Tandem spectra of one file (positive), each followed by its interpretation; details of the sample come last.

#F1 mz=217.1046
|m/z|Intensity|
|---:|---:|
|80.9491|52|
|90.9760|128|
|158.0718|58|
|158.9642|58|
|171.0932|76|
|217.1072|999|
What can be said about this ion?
Likely inorganic or metal-containing ion. This scan alone may not settle the call. Elutes at 616 s.

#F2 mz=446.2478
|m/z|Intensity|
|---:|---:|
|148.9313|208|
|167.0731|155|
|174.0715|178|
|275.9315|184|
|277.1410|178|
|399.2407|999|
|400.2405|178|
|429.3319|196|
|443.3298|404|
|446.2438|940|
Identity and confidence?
Neutral losses: CH2O2 to 400.2405. Elutes at 591 s.

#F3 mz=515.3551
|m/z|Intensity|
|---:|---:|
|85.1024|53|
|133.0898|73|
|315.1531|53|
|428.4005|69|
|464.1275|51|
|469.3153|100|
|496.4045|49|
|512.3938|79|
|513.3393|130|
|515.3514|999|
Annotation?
Unknown. Elutes at 607 s.

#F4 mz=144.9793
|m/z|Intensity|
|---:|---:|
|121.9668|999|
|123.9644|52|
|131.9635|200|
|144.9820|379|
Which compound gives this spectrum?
Likely inorganic or metal-containing ion. Elutes at 606 s.

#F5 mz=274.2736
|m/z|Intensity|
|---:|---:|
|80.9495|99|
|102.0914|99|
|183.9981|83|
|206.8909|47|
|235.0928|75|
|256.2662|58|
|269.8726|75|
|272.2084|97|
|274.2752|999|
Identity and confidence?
Ion formula probably C16H36NO2+. Elutes at 611 s.

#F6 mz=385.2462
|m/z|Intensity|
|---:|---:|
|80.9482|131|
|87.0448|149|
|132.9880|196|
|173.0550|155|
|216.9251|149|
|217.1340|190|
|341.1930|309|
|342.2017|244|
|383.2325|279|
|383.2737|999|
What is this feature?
Small ions: 173.0550 C6H9N2O4+, 87.0448 C4H7O2+. Elutes at 631 s.

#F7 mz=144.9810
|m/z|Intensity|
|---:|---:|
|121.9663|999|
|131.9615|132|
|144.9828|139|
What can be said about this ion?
Likely inorganic or metal-containing ion. Elutes at 620 s.

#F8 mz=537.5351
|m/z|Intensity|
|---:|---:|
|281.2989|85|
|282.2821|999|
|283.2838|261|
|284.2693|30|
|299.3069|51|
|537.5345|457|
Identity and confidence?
The ion is C34H69N2O2+. This scan alone may not settle the call. Some main peaks are unassigned, so the spectrum may be mixed. Elutes at 625 s.

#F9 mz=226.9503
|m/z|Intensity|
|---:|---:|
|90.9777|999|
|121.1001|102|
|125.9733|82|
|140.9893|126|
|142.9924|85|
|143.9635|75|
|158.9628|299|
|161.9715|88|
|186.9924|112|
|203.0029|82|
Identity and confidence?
Likely inorganic or metal-containing ion. Elutes at 626 s.

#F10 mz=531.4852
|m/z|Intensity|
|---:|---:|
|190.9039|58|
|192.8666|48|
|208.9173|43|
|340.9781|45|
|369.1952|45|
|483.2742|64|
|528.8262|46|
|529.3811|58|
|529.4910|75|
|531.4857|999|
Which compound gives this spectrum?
Ion formula probably C32H64N2NaO2+. Another ion of the same compound would help confirm this. Elutes at 583 s.

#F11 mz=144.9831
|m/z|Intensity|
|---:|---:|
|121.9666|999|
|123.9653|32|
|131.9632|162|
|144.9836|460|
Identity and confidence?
Likely inorganic or metal-containing ion. Elutes at 615 s.

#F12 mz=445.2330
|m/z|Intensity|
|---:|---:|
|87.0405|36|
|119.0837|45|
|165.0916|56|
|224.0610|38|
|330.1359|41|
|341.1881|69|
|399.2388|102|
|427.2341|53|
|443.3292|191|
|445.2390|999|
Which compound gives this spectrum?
Small ions: 165.0916 C10H13O2+. Elutes at 592 s.

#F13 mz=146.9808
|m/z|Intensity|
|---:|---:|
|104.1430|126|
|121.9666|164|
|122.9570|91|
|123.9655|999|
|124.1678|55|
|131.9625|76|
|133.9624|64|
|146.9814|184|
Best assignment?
Likely inorganic or metal-containing ion. Elutes at 595 s.

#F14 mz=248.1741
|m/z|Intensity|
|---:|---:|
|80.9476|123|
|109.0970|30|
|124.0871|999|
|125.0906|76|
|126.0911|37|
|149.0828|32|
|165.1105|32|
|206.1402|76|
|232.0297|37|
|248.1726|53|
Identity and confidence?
Ion formula probably C16H23O2+. What was isolated is the M+1 isotope of that ion. Elutes at 582 s.

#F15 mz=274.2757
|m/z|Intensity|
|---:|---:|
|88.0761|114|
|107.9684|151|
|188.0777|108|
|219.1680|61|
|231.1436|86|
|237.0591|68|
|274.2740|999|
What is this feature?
Ion formula probably C16H36NO2+. This scan alone may not settle the call. Elutes at 587 s.

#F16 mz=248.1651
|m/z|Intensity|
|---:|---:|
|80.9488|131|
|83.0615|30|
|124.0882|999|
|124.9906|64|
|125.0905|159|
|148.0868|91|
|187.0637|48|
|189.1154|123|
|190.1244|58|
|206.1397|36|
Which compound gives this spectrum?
Tentative formulas, best first: C15H22NO2+ (score 0.41, explains 37%). Elutes at 629 s.

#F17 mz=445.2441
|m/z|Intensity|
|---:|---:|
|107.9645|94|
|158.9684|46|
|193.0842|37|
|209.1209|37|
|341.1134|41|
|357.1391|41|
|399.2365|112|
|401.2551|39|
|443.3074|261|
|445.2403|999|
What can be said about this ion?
Neutral losses: CO2 to 401.2551, CH2O2 to 399.2365. Elutes at 589 s.

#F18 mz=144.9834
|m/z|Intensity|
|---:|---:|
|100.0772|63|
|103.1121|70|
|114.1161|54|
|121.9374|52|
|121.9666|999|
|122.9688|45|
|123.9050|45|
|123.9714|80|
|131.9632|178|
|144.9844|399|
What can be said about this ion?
Likely inorganic or metal-containing ion. Elutes at 584 s.

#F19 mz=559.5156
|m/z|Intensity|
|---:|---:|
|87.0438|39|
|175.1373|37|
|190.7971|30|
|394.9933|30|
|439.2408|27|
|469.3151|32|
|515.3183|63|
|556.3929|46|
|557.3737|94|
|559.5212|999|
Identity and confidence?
Small ions: 87.0438 C4H7O2+. Elutes at 624 s.

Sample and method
Mass spectrometer: maXis
Study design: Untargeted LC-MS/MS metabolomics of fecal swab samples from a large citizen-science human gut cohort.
Run type: blank
Title: AmericanGut3K dataset
Repository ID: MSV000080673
